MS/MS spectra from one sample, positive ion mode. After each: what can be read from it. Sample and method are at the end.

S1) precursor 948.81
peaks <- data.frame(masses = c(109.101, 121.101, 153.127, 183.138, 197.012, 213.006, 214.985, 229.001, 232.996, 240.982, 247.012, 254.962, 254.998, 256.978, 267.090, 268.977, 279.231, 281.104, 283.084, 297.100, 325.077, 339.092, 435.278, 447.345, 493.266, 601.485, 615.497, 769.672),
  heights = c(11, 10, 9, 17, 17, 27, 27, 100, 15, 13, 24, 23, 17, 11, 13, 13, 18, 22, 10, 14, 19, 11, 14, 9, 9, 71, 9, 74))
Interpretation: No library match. No formula scored well. By mass alone: 153.127 C10H17O+, 121.101 C9H13+, 109.101 C8H13+. RT = 9.4 min

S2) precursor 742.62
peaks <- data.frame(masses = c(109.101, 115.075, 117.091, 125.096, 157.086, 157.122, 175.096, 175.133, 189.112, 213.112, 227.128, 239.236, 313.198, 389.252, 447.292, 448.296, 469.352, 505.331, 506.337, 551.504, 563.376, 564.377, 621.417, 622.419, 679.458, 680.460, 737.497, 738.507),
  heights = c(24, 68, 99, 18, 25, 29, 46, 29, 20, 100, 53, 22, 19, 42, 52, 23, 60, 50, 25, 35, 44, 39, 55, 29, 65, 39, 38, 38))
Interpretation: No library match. No formula scored well. By mass alone: 157.086 C8H13O3+, 125.096 C8H13O+, 117.091 C6H13O2+, 115.075 C6H11O2+, 109.101 C8H13+. RT = 9.4 min

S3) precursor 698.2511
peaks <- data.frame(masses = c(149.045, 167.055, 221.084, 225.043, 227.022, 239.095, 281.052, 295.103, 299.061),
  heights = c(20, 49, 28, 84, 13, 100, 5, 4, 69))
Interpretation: Likely siloxane background ion. (p = 0.95). RT = 9.5 min

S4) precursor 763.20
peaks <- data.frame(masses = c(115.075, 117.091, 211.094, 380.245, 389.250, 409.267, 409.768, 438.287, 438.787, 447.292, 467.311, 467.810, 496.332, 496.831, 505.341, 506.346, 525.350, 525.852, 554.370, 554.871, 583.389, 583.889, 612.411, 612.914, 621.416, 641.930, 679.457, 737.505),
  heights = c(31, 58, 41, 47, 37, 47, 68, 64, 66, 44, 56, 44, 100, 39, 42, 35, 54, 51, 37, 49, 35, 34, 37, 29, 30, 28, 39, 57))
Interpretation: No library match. No formula scored well. By mass alone: 117.091 C6H13O2+, 115.075 C6H11O2+. RT = 9.5 min

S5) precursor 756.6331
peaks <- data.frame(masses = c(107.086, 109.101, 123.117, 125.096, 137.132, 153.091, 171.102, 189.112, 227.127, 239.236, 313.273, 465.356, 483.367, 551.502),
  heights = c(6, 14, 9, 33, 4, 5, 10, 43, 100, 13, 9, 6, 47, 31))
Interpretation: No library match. No formula scored well. By mass alone: 171.102 C9H15O3+, 125.096 C8H13O+, 123.117 C9H15+, 109.101 C8H13+, 107.086 C8H11+. RT = 9.5 min

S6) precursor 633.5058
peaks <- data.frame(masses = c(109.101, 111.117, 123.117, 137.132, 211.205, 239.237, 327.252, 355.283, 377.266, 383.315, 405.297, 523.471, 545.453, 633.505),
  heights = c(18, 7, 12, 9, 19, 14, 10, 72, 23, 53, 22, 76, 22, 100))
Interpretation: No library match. No formula scored well. By mass alone: 137.132 C10H17+, 123.117 C9H15+, 111.117 C8H15+, 109.101 C8H13+. RT = 9.6 min

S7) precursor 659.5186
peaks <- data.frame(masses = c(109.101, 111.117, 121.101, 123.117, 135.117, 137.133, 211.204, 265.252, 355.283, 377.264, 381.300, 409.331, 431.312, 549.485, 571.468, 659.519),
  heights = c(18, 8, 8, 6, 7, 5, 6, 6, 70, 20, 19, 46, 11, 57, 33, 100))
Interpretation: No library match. No formula scored well. By mass alone: 135.117 C10H15+, 123.117 C9H15+, 121.101 C9H13+, 111.117 C8H15+, 109.101 C8H13+. RT = 9.6 min

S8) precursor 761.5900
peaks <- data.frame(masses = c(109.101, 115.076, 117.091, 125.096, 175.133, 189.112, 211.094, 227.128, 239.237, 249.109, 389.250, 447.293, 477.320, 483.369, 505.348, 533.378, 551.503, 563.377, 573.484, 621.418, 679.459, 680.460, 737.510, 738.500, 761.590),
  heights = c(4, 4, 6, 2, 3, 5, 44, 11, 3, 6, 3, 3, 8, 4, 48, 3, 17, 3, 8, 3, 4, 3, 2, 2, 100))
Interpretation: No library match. No formula scored well. By mass alone: 117.091 C6H13O2+, 115.076 C6H11O2+, 109.101 C8H13+. RT = 9.6 min

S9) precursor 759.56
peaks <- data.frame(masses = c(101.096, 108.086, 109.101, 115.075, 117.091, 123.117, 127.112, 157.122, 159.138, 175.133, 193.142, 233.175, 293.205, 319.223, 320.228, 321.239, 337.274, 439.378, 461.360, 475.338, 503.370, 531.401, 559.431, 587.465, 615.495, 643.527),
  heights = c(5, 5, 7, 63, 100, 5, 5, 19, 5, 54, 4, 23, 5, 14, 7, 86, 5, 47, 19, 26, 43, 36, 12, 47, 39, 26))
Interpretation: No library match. No formula scored well. By mass alone: 157.122 C9H17O2+, 117.091 C6H13O2+, 115.075 C6H11O2+, 109.101 C8H13+, 101.096 C6H13O+. RT = 9.6 min

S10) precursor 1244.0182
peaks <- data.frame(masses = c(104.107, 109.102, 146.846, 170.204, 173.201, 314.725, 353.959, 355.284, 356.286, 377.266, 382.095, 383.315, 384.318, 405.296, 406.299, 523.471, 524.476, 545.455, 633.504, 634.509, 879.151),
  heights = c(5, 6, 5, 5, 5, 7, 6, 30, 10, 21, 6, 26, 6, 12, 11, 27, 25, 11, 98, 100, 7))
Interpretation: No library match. No formula scored well. By mass alone: 109.102 C8H13+, 104.107 C5H14NO+. RT = 9.6 min

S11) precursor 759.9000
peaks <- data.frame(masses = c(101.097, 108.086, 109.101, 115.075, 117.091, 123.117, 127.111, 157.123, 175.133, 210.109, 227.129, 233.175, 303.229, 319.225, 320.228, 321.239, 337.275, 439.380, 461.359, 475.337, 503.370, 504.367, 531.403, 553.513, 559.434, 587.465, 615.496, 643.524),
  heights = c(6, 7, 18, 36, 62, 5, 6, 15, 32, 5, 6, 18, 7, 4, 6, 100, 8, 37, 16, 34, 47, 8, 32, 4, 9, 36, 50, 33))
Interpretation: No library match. No formula scored well. By mass alone: 157.123 C9H17O2+, 123.117 C9H15+, 117.091 C6H13O2+, 115.075 C6H11O2+, 109.101 C8H13+, 101.097 C6H13O+. RT = 9.6 min

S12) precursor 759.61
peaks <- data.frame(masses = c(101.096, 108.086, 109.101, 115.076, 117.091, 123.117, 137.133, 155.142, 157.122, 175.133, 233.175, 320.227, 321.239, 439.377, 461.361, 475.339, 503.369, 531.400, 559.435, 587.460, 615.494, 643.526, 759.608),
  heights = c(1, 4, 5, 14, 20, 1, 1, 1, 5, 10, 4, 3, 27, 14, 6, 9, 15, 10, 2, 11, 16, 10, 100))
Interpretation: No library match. No formula scored well. By mass alone: 157.122 C9H17O2+, 117.091 C6H13O2+, 115.076 C6H11O2+, 109.101 C8H13+, 101.096 C6H13O+. RT = 9.6 min

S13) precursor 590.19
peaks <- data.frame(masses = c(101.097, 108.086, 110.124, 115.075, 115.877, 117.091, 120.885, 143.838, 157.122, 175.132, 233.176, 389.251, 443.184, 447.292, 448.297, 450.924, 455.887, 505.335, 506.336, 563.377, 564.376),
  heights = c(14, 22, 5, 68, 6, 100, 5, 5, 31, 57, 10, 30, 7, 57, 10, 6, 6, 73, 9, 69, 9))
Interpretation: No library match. No formula scored well. By mass alone: 157.122 C9H17O2+, 117.091 C6H13O2+, 115.075 C6H11O2+, 101.097 C6H13O+. RT = 9.7 min

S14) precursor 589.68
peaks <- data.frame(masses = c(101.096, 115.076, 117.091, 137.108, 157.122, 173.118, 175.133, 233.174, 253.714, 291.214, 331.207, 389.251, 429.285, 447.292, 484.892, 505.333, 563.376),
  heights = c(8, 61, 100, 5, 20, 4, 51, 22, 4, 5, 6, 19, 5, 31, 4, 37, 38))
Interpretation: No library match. No formula scored well. By mass alone: 157.122 C9H17O2+, 137.108 C8H13N2+, 117.091 C6H13O2+, 115.076 C6H11O2+, 101.096 C6H13O+. RT = 9.7 min

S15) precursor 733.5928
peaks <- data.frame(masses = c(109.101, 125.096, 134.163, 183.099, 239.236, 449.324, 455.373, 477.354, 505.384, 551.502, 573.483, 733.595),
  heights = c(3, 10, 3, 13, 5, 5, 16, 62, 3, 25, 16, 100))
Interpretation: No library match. No formula scored well. By mass alone: 125.096 C8H13O+, 109.101 C8H13+. RT = 9.8 min

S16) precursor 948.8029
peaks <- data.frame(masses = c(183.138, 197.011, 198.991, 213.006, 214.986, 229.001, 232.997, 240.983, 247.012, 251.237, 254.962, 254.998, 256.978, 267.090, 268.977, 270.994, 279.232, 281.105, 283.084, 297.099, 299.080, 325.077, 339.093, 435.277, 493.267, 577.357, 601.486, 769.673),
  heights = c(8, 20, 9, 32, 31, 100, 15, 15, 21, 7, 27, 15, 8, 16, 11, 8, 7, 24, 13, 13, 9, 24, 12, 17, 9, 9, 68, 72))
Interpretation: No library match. No formula scored well. RT = 10.0 min

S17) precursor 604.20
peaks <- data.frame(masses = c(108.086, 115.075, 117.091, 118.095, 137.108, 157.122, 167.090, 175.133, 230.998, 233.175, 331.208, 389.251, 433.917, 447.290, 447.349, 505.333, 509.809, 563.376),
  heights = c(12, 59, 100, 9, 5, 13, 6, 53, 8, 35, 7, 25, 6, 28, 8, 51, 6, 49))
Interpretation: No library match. No formula scored well. By mass alone: 157.122 C9H17O2+, 117.091 C6H13O2+, 115.075 C6H11O2+. RT = 10.0 min

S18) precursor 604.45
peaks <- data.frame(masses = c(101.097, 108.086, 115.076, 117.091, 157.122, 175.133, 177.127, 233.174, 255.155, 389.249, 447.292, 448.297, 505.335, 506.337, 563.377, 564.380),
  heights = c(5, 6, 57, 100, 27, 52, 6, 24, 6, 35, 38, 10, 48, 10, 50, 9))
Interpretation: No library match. No formula scored well. By mass alone: 157.122 C9H17O2+, 117.091 C6H13O2+, 115.076 C6H11O2+. RT = 10.0 min

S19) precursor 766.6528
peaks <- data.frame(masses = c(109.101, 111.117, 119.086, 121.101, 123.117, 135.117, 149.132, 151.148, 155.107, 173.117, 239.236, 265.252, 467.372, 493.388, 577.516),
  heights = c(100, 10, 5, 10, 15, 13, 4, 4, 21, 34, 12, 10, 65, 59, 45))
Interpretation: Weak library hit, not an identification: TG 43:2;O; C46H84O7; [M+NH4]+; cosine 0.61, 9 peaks. No formula scored well. By mass alone: 173.117 C9H17O3+, 155.107 C9H15O2+, 135.117 C10H15+, 123.117 C9H15+, 121.101 C9H13+, 119.086 C9H11+, 111.117 C8H15+, 109.101 C8H13+. RT = 10.0 min

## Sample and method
Listed for the study as a whole: Homo sapiens, Felis catus
Mass spectrometer: qExactive
Study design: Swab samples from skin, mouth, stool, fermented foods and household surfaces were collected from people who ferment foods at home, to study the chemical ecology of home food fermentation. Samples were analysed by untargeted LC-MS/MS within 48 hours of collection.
Sample: extract: 70% methanol swab extract; method: C18 reversed phase, positive mode, QExactive, data-dependent MS/MS
Dataset: Fermentation Festival Samples GNPS
